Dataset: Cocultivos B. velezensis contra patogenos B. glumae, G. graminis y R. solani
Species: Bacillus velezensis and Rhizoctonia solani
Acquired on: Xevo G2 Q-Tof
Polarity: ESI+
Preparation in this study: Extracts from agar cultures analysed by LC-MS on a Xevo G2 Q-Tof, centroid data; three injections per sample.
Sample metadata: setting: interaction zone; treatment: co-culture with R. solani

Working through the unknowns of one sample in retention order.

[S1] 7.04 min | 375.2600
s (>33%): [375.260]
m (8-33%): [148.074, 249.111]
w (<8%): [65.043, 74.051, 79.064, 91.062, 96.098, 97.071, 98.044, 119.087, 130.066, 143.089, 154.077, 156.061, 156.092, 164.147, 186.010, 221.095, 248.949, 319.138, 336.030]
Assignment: Low-mass fragments fit 130.066 C9H8N+, 119.087 C9H11+. Often a marker: 130.066 (indole methylene); isomers are possible.

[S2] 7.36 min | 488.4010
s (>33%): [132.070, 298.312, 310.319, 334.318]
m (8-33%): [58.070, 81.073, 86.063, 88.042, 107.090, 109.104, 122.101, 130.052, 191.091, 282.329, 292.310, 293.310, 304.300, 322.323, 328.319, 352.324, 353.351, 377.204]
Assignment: Unassigned.

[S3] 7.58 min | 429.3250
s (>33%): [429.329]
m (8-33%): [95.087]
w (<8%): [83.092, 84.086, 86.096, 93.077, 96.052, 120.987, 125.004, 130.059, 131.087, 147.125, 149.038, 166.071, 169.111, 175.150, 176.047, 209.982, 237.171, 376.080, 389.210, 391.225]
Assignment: Low-mass fragments fit 147.125 C5H15N4O+, 131.087 C10H11+, 95.087 C7H11+.

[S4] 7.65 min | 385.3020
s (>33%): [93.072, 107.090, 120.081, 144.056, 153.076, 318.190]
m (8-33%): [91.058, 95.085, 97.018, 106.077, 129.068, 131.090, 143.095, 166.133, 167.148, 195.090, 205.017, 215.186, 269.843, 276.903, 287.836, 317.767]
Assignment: Low-mass fragments fit 144.056 C8H6N3+, 120.081 C8H10N+. Often a marker: 120.081 (phenylalanine immonium); isomers are possible.

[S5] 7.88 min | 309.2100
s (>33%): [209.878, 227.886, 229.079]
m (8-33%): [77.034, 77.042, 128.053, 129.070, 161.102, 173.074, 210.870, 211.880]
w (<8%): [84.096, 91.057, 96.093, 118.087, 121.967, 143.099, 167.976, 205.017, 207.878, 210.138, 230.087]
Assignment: Unassigned.

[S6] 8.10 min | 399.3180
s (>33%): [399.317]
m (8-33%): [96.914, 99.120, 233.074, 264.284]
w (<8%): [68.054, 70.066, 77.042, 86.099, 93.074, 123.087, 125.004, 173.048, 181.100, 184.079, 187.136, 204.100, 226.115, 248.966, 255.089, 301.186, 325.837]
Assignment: Low-mass fragments fit 70.066 C4H8N+. Often a marker: 70.066 (proline immonium); isomers are possible.

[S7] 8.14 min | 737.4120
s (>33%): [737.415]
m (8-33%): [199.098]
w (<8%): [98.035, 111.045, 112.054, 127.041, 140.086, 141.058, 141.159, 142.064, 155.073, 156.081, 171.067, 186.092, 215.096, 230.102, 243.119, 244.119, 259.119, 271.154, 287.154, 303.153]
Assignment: Low-mass fragments fit 156.081 C11H10N+, 111.045 C6H7O2+, 98.035 C3H4N3O+.

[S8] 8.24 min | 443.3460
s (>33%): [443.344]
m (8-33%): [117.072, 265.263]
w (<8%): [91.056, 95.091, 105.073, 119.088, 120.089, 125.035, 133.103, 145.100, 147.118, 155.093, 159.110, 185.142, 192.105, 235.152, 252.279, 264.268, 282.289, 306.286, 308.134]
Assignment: Low-mass fragments fit 155.093 C6H11N4O+, 147.118 C11H15+, 125.035 C5H5N2O2+.

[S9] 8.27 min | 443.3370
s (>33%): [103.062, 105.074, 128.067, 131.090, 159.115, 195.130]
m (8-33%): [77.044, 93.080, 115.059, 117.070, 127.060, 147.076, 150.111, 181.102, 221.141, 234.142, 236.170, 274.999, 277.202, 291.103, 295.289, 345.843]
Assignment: Low-mass fragments fit 117.070 C9H9+.

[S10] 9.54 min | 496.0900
s (>33%): [454.079 [C20H22Cl2N3O3S+]]
m (8-33%): [116.072 [C5H10NO2+], 117.073 [C6H13S+], 141.100, 207.134, 309.072 [C17H13N2O2S+], 370.904, 395.937, 454.021, 455.082, 457.029]
w (<8%): [103.018, 124.052 [C5H6N3O+], 136.079, 181.111, 235.208, 247.916, 293.168 [C19H21N2O+], 329.208, 351.197, 406.275, 452.006]
Assignment: Likely CCn1c(C=CN(C(C)=O)c2ccccc2)[n+](CCCS(=O)(=O)[O-])c2cc(Cl)c(Cl)cc21 (C22H23Cl2N3O4S, [M+H]+). (p = 0.70).
Structure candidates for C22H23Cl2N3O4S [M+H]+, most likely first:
- CCn1c(C=CN(C(C)=O)c2ccccc2)[n+](CCCS(=O)(=O)[O-])c2cc(Cl)c(Cl)cc21, p=70%
- other, p=30%

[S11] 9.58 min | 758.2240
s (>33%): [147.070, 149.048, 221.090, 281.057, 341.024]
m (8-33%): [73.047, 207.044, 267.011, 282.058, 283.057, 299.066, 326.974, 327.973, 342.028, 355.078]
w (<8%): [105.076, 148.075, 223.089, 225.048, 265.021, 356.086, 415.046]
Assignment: Likely siloxane background ion. (p = 0.95)

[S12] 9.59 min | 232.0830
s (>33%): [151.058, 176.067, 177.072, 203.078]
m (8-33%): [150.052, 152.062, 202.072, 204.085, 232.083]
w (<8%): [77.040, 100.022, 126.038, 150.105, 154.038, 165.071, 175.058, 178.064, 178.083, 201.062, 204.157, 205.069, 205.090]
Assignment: Precursor loses CH2O to 202.072.

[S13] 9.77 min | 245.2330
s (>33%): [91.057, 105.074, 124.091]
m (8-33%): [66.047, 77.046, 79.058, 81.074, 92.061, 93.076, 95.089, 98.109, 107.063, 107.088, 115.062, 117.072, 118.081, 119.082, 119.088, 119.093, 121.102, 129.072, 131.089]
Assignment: No confident match or formula.

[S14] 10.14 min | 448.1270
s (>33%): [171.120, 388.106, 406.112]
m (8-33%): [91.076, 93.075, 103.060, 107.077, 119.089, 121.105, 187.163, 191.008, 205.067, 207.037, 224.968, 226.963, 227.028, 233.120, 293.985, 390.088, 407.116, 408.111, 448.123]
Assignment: Precursor loses C2H4O2 to 388.106. Low-mass fragments fit 91.076 C4H11O2+.

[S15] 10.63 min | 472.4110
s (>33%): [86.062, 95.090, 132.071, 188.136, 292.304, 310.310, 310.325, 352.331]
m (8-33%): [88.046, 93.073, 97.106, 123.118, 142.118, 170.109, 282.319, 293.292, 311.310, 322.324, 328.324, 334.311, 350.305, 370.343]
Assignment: Low-mass fragments fit 123.118 C9H15+.
